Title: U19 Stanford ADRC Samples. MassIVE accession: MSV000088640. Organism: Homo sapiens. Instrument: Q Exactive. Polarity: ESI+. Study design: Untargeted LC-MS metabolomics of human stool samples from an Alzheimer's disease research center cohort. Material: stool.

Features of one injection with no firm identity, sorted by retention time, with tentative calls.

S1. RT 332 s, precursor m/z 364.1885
[57.034,0.01](C3H5O+)  [57.070,0.02](C4H9+)  [67.055,0.02](C5H7+)  [69.070,0.03](C5H9+)  [79.055,0.01](C6H7+)  [80.948,0.01]  [81.070,0.02](C6H9+)  [82.945,0.01]  [90.977,0.02]  [91.891,0.02]  [91.893,0.01]  [93.070,0.02](C7H9+)  [95.086,0.04](C7H11+)  [97.065,0.01](C6H9O+)  [99.081,0.01](C6H11O+)  [107.049,0.01](C7H7O+)  [107.086,0.03](C8H11+)  [109.101,0.01](C8H13+)  [121.101,0.01](C9H13+)  [135.117,0.05](C10H15+)  [153.128,0.02](C10H17O+)  [165.128,0.02](C11H17O+ (C10H10NNaO2 lost))  [167.143,0.01](C11H19O+ (C10H8NNaO2 lost))  [177.128,0.01](C12H17O+ (C9H10NNaO2 lost))  [217.144,0.01]  [319.264,0.01]  [347.258,0.11]  [364.189,1.00](C21H27NNaO3+ precursor)
Call: Ion formula C21H27NNaO3+; adduct and structure open. This ion alone may not settle the call.

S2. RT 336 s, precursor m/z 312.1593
[57.070,0.06](C4H9+)  [69.070,0.32](C5H9+)  [81.070,0.17](C6H9+)  [83.086,0.10](C6H11+)  [84.081,0.10](C5H10N+)  [86.097,0.09](C5H12N+)  [90.977,0.09]  [95.086,0.06](C7H11+)  [97.101,0.09](C7H13+)  [107.086,0.07](C8H11+)  [107.967,0.06]  [109.102,0.10](C8H13+)  [112.076,0.61](C6H10NO+)  [119.086,0.05](C9H11+ (C10H11NO3 lost))  [125.096,0.08](C8H13O+ (C11H9NO2 lost))  [131.050,0.12](C9H7O+ (C10H15NO2 lost))  [141.070,0.13](C11H9+ (C8H13NO3 lost))  [149.133,0.06](C11H17+ (C8H5NO3 lost))  [161.060,0.07](C10H9O2+ (C9H13NO lost))  [169.065,0.49](C12H9O+ (C7H13NO2 lost))  [170.068,0.08]  [197.060,0.20](C13H9O2+ (C6H13NO lost))  [199.076,0.18](C13H11O2+ (C6H11NO lost))  [227.071,1.00](C14H11O3+ (C5H11N lost))  [228.074,0.12]  [294.243,0.42]  [295.246,0.05]  [312.160,0.23](C19H22NO3+ precursor)
Call: Tentatively Piperettine, O=C(C=CC=CC=Cc1ccc2c(c1)OCO2)N1CCCCC1 (C19H21NO3, [M+H]+). Class: Benzodioxoles.
Structure candidates for C19H21NO3 [M+H]+, most likely first: 0.69 Piperettine, O=C(C=CC=CC=Cc1ccc2c(c1)OCO2)N1CCCCC1 | 0.31 not listed

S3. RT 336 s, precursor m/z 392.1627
[57.071,0.11](C4H9+)  [69.946,0.02]  [71.086,0.19](C5H11+)  [88.112,0.07](C5H14N+)  [91.892,0.05]  [135.045,0.09](C8H7O2+)  [149.024,1.00](C8H5O3+)  [150.027,0.09]  [163.075,0.04](C10H11O2+)  [167.035,0.07]  [209.124,0.03]  [214.050,0.02]  [215.245,0.02]  [255.127,0.03]  [283.305,0.03]  [310.711,0.03]  [346.240,0.04]  [347.241,0.03]
Call: Likely formula C22H27NO3 ([M+K]+, ion C22H27KNO3+). Class: Benzodioxoles. This ion alone may not settle the call.

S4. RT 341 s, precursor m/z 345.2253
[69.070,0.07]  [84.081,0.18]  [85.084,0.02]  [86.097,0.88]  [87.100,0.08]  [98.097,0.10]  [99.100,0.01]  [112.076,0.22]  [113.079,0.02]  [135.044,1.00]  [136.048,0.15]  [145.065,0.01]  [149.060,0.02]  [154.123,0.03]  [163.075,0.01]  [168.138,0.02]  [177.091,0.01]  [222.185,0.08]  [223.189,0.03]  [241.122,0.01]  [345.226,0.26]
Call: Fragments with one fitting formula: 112.076 C6H10NO+, 98.097 C6H12N+, 86.097 C5H12N+, 84.081 C5H10N+, 69.070 C5H9+. Commonly read as 86.097 (leucine or isoleucine immonium), 84.081 (lysine or pipecolate immonium), though other structures fit.

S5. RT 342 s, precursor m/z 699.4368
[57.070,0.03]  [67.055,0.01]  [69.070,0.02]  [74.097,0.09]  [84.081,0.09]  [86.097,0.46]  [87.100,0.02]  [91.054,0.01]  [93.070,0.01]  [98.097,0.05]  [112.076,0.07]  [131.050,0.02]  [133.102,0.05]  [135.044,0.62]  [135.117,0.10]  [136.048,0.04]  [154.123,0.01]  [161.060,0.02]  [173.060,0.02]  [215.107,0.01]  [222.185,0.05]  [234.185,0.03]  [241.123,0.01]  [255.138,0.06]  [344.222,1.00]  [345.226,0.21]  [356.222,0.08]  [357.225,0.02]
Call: Fragments with one fitting formula: 135.117 C10H15+, 112.076 C6H10NO+, 98.097 C6H12N+, 86.097 C5H12N+, 84.081 C5H10N+, 74.097 C4H12N+. Commonly read as 86.097 (leucine or isoleucine immonium), though other structures fit.

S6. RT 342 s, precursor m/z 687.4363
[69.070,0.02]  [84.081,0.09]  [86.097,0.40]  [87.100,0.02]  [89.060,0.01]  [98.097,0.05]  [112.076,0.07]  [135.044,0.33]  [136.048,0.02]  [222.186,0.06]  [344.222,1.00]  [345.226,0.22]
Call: The ion at 344.222 would be the monomer if this is a proton-bound dimer. Fragments with one fitting formula: 112.076 C6H10NO+, 98.097 C6H12N+, 86.097 C5H12N+, 84.081 C5H10N+. Commonly read as 86.097 (leucine or isoleucine immonium), though other structures fit.

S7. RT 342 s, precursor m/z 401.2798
[57.070,0.12](C4H9+)  [67.055,0.05](C5H7+)  [74.097,0.28](C4H12N+)  [85.029,0.03]  [86.097,0.07](C5H12N+)  [91.054,0.07](C7H7+)  [93.070,0.05](C7H9+)  [95.086,0.03]  [107.086,0.04]  [128.107,0.03]  [131.050,0.07](C9H7O+)  [133.102,0.16](C10H13+)  [135.044,1.00](C8H7O2+)  [135.117,0.35](C10H15+)  [136.048,0.08]  [136.121,0.04]  [149.024,0.03]  [161.060,0.07](C10H9O2+)  [173.060,0.05](C11H9O2+)  [175.076,0.04]  [185.060,0.03]  [215.107,0.06](C14H15O2+ (C10H22N2O lost))  [234.185,0.08](C15H24NO+ (C9H13NO2 lost))  [255.138,0.22](C17H19O2+ (C7H18N2O lost))  [256.141,0.04]  [283.133,0.03]  [356.222,0.21](C22H30NO3+ (C2H7N lost))  [357.226,0.06]
Call: Likely formula C24H36N2O3 ([M+H]+, ion C24H37N2O3+).

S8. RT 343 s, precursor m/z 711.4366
[57.070,0.15](C4H9+)  [67.055,0.05](C5H7+)  [71.086,0.05](C5H11+)  [74.097,0.29](C4H12N+)  [86.097,0.07](C5H12N+)  [87.044,0.06](C4H7O2+)  [89.060,0.23]  [91.054,0.05](C7H7+)  [91.891,0.05]  [107.086,0.04](C8H11+)  [131.049,0.07](C9H7O+)  [133.086,0.07]  [133.102,0.14](C10H13+)  [135.044,1.00](C8H7O2+)  [135.117,0.35](C10H15+)  [136.048,0.07]  [136.121,0.04]  [149.024,0.04](C8H5O3+)  [161.060,0.06](C10H9O2+)  [173.060,0.07](C11H9O2+)  [177.112,0.04]  [215.107,0.05](C14H15O2+)  [234.186,0.11](C15H24NO+)  [255.138,0.25](C17H19O2+)  [256.141,0.04]  [283.133,0.05](C18H19O3+)  [356.222,0.47](C22H30NO3+)  [357.226,0.09]
Call: Tentative composition C44H59N2O6+. This ion alone may not settle the call.

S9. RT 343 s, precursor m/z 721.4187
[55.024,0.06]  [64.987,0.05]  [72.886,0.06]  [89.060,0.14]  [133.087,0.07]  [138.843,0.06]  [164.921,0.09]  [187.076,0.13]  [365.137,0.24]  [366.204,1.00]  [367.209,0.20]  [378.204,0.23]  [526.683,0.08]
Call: Fragments with one fitting formula: 133.087 C6H13O3+, 89.060 C4H9O2+.

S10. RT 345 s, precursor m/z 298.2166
[55.018,0.10](C3H3O+)  [57.070,0.04](C4H9+)  [62.061,0.44](C2H8NO+)  [67.055,0.10](C5H7+)  [69.070,0.12](C5H9+)  [71.086,0.06](C5H11+)  [81.070,0.18](C6H9+)  [83.086,0.09](C6H11+)  [86.097,0.08](C5H12N+)  [87.044,0.04]  [89.060,0.05]  [91.054,0.04](C7H7+)  [93.070,0.06](C7H9+)  [95.086,0.18](C7H11+)  [97.101,0.07](C7H13+)  [100.076,0.05](C5H10NO+ (C15H18 lost))  [107.086,0.05](C8H11+ (C12H17NO lost))  [109.101,0.11](C8H13+ (C12H15NO lost))  [111.117,0.06](C8H15+ (C12H13NO lost))  [117.070,0.08](C9H9+ (C11H19NO lost))  [121.102,0.09](C9H13+ (C11H15NO lost))  [123.117,0.07](C9H15+ (C11H13NO lost))  [131.086,0.05](C10H11+ (C10H17NO lost))  [133.086,0.05]  [195.118,0.05](C15H15+ (C5H13NO lost))  [263.238,0.04]  [279.232,0.05]  [298.217,1.00](C20H28NO+ precursor)
Call: Tentative composition C20H28NO+.

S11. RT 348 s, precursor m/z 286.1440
[62.060,0.11](C2H8NO+)  [69.070,0.14](C5H9+)  [81.070,0.05](C6H9+)  [84.081,0.04](C5H10N+ tetrahydropyridinium (piperidine type))  [86.096,0.05](C5H12N+ from *N1CCCCC1)  [95.086,0.05](C7H11+ (C10H9NO3 lost))  [107.086,0.05](C8H11+ (C9H9NO3 lost))  [109.101,0.08](C8H13+ (C9H7NO3 lost))  [111.117,0.06](C8H15+ (C9H5NO3 lost))  [112.076,0.08](C6H10NO+ from *C(=O)N1CCCCC1)  [123.117,0.08](C9H15+ (C8H5NO3 lost))  [127.112,0.03]  [135.044,0.18](C8H7O2+ (C9H13NO lost))  [137.133,0.05]  [143.050,0.06](C10H7O+ (C7H13NO2 lost))  [149.132,0.04]  [151.076,0.03]  [171.044,0.05](C11H7O2+ (C6H13NO lost))  [173.060,0.05](C11H9O2+ from *C=CC=Cc1ccc2c(c1)OCO2)  [180.081,0.33](C13H10N+ (C4H10O3 lost))  [181.089,0.20](C13H11N+•)  [191.180,0.03]  [201.055,1.00](C12H9O3+ from *C(=O)C=CC=Cc1ccc2c(c1)OCO2)  [202.059,0.18]  [251.128,0.03]  [269.247,0.05]  [270.251,0.04]  [286.144,0.80](C17H20NO3+ precursor)
Call: Likely Piperine, O=C(C=CC=Cc1ccc2c(c1)OCO2)N1CCCCC1 (C17H19NO3, [M+H]+). Class: Benzodioxoles.
Structure candidates for C17H19NO3 [M+H]+, most likely first: 0.78 Piperine, O=C(C=CC=Cc1ccc2c(c1)OCO2)N1CCCCC1 | 0.03 O=C(C=CC=Cc1cccc2c1OCO2)N1CCCCC1 | 0.19 not listed

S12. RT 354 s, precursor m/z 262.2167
[55.055,0.08](C4H7+)  [58.066,0.02](C3H8N+)  [67.055,0.01]  [69.070,0.10](C5H9+ (C12H19NO lost))  [71.086,0.01]  [79.054,0.02](C6H7+ (C11H21NO lost))  [80.948,0.01]  [81.070,0.01]  [83.086,0.04](C6H11+ (C11H17NO lost))  [84.081,0.04](C5H10N+ (C12H18O lost))  [86.097,0.07](C5H12N+ (C12H16O lost))  [90.977,0.02]  [91.890,0.01]  [91.893,0.01]  [93.070,0.01]  [95.086,0.02](C7H11+ (C10H17NO lost))  [107.049,0.25](C7H7O+ (C10H21N lost))  [107.086,0.02](C8H11+ (C9H17NO lost))  [108.053,0.02]  [112.076,0.33](C6H10NO+ (C11H18 lost))  [113.079,0.02]  [121.065,0.01](C8H9O+ (C9H19N lost))  [121.101,0.01]  [135.118,0.01]  [151.100,0.04](C9H13NO+•)  [169.087,0.01]  [177.128,0.07](C12H17O+ (C5H11N lost))  [262.217,1.00](C17H28NO+ precursor)
Call: A weak lead: FA 12:3 amide of piperidine, C17H27NO, [M+H]+.

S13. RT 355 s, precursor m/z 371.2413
[57.070,0.13](C4H9+)  [62.061,0.12]  [67.055,0.09](C5H7+)  [71.086,0.36](C5H11+)  [79.054,0.06](C6H7+)  [85.101,0.17](C6H13+)  [86.097,0.05]  [88.112,0.23]  [89.060,0.22](C4H9O2+)  [90.977,0.06]  [91.054,0.10](C7H7+)  [93.070,0.11](C7H9+)  [107.086,0.06](C8H11+)  [121.065,0.43](C8H9O+)  [122.068,0.05]  [131.050,0.10](C9H7O+)  [133.086,0.12](C6H13O3+)  [133.102,0.13](C10H13+)  [135.044,1.00](C8H7O2+)  [135.117,0.24](C10H15+)  [136.048,0.17]  [136.121,0.05]  [161.060,0.07](C10H9O2+)  [165.091,0.26](C10H13O2+)  [227.128,0.42](C12H19O4+ (C8H16O2 lost))  [228.131,0.11]  [255.138,0.12](C17H19O2+ (C3H16O4 lost))  [256.142,0.05]
Call: Tentative composition C20H35O6+. May be an in-source fragment.

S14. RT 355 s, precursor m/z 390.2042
[56.035,0.02]  [57.070,0.10](C4H9+)  [68.903,0.02]  [71.086,0.17](C5H11+)  [74.097,0.02]  [81.070,0.02]  [83.086,0.02]  [86.097,0.09](C5H12N+)  [89.060,0.02]  [91.891,0.03]  [95.086,0.04]  [97.101,0.03]  [99.956,0.02]  [109.101,0.02]  [122.975,0.02]  [126.022,0.15]  [135.044,0.06](C8H7O2+)  [149.024,1.00](C8H5O3+)  [150.026,0.02]  [165.091,0.06](C10H13O2+)  [167.034,0.10](C9H6NNaO+•)  [241.216,0.12]  [326.246,0.02]  [344.222,0.15]  [345.225,0.04]  [373.204,0.02]  [374.307,0.02]  [390.205,0.46](C23H29NNaO3+ precursor)
Call: Likely formula C23H29NO3 ([M+Na]+, ion C23H29NNaO3+). Class: Benzodioxoles. This ion alone may not settle the call.

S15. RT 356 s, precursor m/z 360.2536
[57.070,0.08](C4H9+)  [69.070,0.02]  [72.081,0.04]  [74.097,0.30](C4H12N+)  [81.070,0.03]  [86.097,0.08](C5H12N+)  [91.054,0.02]  [93.070,0.02]  [95.086,0.03]  [97.101,0.02]  [105.034,0.36](C7H5O+)  [106.037,0.05]  [107.049,0.02]  [109.065,0.02]  [109.102,0.02]  [112.076,0.01]  [123.117,0.01]  [135.044,0.65](C8H7O2+)  [136.048,0.08]  [147.117,0.02]  [156.138,0.01]  [161.060,0.02]  [163.076,1.00](C10H11O2+ (C12H23NO lost))  [164.079,0.10]  [177.091,0.03]  [238.217,0.05](C15H28NO+ (C7H6O2 lost))  [344.295,0.03]  [360.254,0.07](C22H34NO3+ precursor)
Call: Tentatively CC(C)CNC(=O)CCCCCCCCC=Cc1ccc2c(c1)OCO2 or a related isomer (C22H33NO3, [M+H]+). Class: Benzodioxoles.
Structure candidates for C22H33NO3 [M+H]+, most likely first: 0.35 CC(C)CNC(=O)CCCCCCCCC=Cc1ccc2c(c1)OCO2 | 0.65 not listed

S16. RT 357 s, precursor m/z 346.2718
[55.055,0.04](C4H7+)  [57.070,0.04](C4H9+)  [62.061,0.64](C2H8NO+)  [67.055,0.09](C5H7+)  [69.070,0.06](C5H9+)  [79.054,0.05](C6H7+)  [81.070,0.14](C6H9+)  [83.086,0.04](C6H11+)  [86.097,0.10](C5H12N+)  [91.054,0.07](C7H7+)  [93.070,0.08](C7H9+)  [95.086,0.13](C7H11+)  [105.070,0.07](C8H9+)  [107.086,0.06](C8H11+)  [109.101,0.05](C8H13+)  [119.086,0.14](C9H11+)  [121.102,0.09](C9H13+)  [133.102,0.10](C10H13+)  [135.044,0.09]  [135.117,0.05](C10H15+)  [136.048,0.06]  [147.117,0.05](C11H15+ (C9H22NNaO2 lost))  [161.133,0.04](C12H17+ (C8H20NNaO2 lost))  [203.180,0.06](C15H23+ (C5H14NNaO2 lost))  [241.217,0.05](C15H29O2+ (C5H8NNa lost))  [245.227,0.04](C18H29+ (C2H8NNaO2 lost))  [287.237,0.05](C20H31O+ (H6NNaO lost))  [346.272,1.00](C20H37NNaO2+ precursor)
Call: A weak lead: NAE 18:2, C20H37NO2, [M+Na]+. This ion alone may not settle the call.

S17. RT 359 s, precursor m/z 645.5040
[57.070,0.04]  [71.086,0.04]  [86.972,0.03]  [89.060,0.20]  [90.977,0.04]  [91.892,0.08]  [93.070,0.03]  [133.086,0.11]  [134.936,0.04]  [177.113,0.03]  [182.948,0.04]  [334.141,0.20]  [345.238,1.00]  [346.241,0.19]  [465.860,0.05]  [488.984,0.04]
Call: Formula candidates: C35H69N2O8+, score 0.10. Fragments with one fitting formula: 133.086 C6H13O3+, 89.060 C4H9O2+. Commonly read as 89.060 (polyethylene glycol unit), though other structures fit.

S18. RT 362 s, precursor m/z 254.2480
[55.055,0.06](C4H7+ (C12H25NO lost))  [57.070,0.08](C4H9+ (C12H23NO lost))  [60.045,0.04](C2H6NO+ (C14H26 lost))  [69.070,0.13](C5H9+ (C11H23NO lost))  [81.070,0.05](C6H9+ (C10H23NO lost))  [83.086,0.18](C6H11+ (C10H21NO lost))  [87.044,0.05]  [89.060,0.07]  [91.891,0.07]  [93.070,0.04](C7H9+ (C9H23NO lost))  [95.086,0.09](C7H11+ (C9H21NO lost))  [97.101,0.11](C7H13+ (C9H19NO lost))  [107.086,0.04](C8H11+ (C8H21NO lost))  [111.081,0.04](C7H11O+ (C9H21N lost))  [111.117,0.06](C8H15+ (C8H17NO lost))  [121.102,0.06](C9H13+ (C7H19NO lost))  [131.858,0.04]  [140.036,0.04]  [143.876,0.04]  [177.128,0.05]  [191.993,0.04]  [198.055,0.04]  [198.186,0.14](C12H24NO+ (C4H8 lost))  [204.077,0.04]  [212.238,0.13](C14H30N+ (C2H2O lost))  [239.149,0.05]  [242.142,0.05]  [254.248,1.00](C16H32NO+ precursor)
Call: Likely formula C16H31NO ([M+H]+, ion C16H32NO+).

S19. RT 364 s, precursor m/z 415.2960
[64.978,0.08]  [69.070,0.09](C5H9+)  [84.081,0.08](C5H10N+)  [85.101,0.05](C6H13+)  [86.097,0.40](C5H12N+)  [89.060,0.10]  [90.977,0.15]  [91.892,0.08]  [95.086,0.09](C7H11+)  [98.097,0.14](C6H12N+)  [99.100,0.05]  [99.903,0.05]  [106.050,0.12](C3H8NO3+)  [107.086,0.05](C8H11+)  [109.101,0.09](C8H13+)  [112.076,0.11](C6H10NO+)  [119.086,1.00](C9H11+)  [120.089,0.14]  [121.065,0.09](C8H9O+)  [133.065,0.07](C9H9O+)  [135.044,0.34](C8H7O2+)  [135.081,0.09](C9H11O+)  [137.060,0.15](C8H9O2+)  [165.091,0.06](C10H13O2+)  [202.978,0.04]  [370.238,0.97](C23H32NO3+ (C2H7N lost))  [371.242,0.25]  [408.853,0.05]
Call: Tentative composition C25H39N2O3+.
